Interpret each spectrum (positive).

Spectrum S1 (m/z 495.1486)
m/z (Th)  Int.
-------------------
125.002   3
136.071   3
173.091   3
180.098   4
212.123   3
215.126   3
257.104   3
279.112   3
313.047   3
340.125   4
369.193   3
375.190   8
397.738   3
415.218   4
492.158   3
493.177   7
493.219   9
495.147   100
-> Tentative composition C19H28KN4O9+. This ion alone may not settle the call. (p = 0.60). Eluted at 2.3 min.
Peaks:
- 495.147: C19H28KN4O9+ (precursor)
- 313.047: C15H14KO5+
- 212.123: C6H18N3O5+
- 180.098: C5H14N3O4+
- 173.091: C7H13N2O3+
- 136.071: C3H10N3O3+

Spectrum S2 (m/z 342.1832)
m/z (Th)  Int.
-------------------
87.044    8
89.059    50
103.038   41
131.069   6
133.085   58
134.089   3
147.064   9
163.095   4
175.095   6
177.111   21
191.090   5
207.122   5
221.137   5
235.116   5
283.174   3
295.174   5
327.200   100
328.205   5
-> Probably not a sample metabolite as such: magnesium adduct ion, MgC18H28N3S+. (p = 0.64). Eluted at 2.4 min.

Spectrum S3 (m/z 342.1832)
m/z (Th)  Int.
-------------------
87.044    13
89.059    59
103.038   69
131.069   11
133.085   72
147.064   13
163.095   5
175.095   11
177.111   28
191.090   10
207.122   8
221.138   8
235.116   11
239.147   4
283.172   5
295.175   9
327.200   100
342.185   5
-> Probably not a sample metabolite as such: magnesium adduct ion, MgC18H28N3S+. (p = 0.64). Eluted at 2.4 min.

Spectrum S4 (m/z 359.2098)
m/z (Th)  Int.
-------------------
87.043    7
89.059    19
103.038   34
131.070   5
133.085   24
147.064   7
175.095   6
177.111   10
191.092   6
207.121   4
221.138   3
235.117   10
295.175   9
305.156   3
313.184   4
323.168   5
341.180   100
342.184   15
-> Probably not a sample metabolite as such: magnesium adduct ion, MgC17H35O4S+. (p = 0.81). Eluted at 2.4 min.

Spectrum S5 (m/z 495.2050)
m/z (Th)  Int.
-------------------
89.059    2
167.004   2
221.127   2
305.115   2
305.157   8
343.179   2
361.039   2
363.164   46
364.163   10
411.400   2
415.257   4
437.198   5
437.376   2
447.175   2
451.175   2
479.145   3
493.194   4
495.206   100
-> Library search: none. Formula: undetermined. Mass differences fit C5H8O4 to 363.164. Low-mass fragments fit 89.059 C4H9O2+. Eluted at 2.4 min.

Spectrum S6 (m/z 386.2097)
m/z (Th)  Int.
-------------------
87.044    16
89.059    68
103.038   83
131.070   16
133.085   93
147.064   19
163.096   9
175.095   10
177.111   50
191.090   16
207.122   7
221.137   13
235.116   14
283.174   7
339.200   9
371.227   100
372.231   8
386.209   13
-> Probably not a sample metabolite as such: magnesium adduct ion, MgC13H34N2O9+. (p = 0.74). Eluted at 2.5 min.

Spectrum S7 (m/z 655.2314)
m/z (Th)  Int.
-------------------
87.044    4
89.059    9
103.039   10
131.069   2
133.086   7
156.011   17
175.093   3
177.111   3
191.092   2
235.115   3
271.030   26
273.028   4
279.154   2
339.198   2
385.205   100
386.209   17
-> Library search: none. Formula: undetermined. Low-mass fragments fit 103.039 C4H7O3+, 89.059 C4H9O2+. Eluted at 2.5 min.

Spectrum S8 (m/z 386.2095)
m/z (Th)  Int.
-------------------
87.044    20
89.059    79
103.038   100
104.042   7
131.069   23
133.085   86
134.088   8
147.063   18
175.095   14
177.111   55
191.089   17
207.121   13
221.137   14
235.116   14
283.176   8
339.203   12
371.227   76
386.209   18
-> Probably not a sample metabolite as such: magnesium adduct ion, MgC13H34N2O9+. (p = 0.74). Eluted at 2.6 min.

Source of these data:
Organism or sample type: Homo sapiens
Instrument: maXis
Study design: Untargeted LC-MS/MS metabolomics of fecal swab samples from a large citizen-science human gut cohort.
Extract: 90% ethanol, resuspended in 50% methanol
Material: feces
Clinical group: unhealthy (not otherwise specified)
Title: AmericanGut3K dataset
MassIVE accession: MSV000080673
